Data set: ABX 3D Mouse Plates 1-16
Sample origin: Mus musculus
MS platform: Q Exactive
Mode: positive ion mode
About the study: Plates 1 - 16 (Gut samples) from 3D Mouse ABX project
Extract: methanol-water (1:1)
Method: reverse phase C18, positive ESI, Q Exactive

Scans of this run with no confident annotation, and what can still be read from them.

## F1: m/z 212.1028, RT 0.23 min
"84.0810","48"[C5H10N+] "96.0683","163" "109.0761","999"[C6H9N2+] "110.0712","72"[C5H8N3+ histidine immonium] "124.0868","50"[C6H10N3+ (C3H4O3 lost)] "126.1028","99"[C6H12N3+ (C3H2O3 lost)] "153.0661","210"[C7H9N2O2+ (piece *C(Cc1cncn1C)C(=O)O)] "166.0977","82"[C8H12N3O+ (CH2O2 lost)] "168.1134","147"[C8H14N3O+ (CO2 lost)] "170.0927","213"[C7H12N3O2+ (C2H2O lost)] "194.0924","84"[C9H12N3O2+ (H2O lost)] "212.1032","867"[precursor]
Result: Likely N-Acetyl-3-methylhistidine, CC(=O)NC(Cc1cncn1C)C(=O)O (C9H13N3O3, [M+H]+).
Structure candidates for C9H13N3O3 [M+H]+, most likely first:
- N-Acetyl-3-methylhistidine, CC(=O)NC(Cc1cncn1C)C(=O)O (0.71)
- N-Acetyl-1-methyl-histidine, CC(=O)NC(Cc1cn(C)cn1)C(=O)O (0.07)
- something else (0.22)

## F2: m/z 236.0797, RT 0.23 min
"149.0114","999"[C5H6KN2O+ (C4H9NO lost)] "162.0430","251"[C6H9KN3+ (C3H6O2 lost)] "164.9301","51" "176.0587","397"[C7H11KN3+ (C2H4O2 lost)] "192.0897","57"[C8H15KN3+ (CO2 lost)] "236.0799","554"[precursor]
Result: Tentatively Hercynine, C[N+](C)(C)C(Cc1cnc[nH]1)C(=O)[O-] (C9H15N3O2, [M+K]+). Another ion of the same compound would help confirm this.

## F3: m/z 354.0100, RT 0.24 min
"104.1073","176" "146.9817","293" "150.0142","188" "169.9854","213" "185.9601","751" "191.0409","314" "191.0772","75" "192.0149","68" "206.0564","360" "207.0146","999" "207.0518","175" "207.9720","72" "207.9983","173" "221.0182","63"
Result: Ion formula C10H10N3NaO8P+; adduct and structure open. Another ion of the same compound would help confirm this.
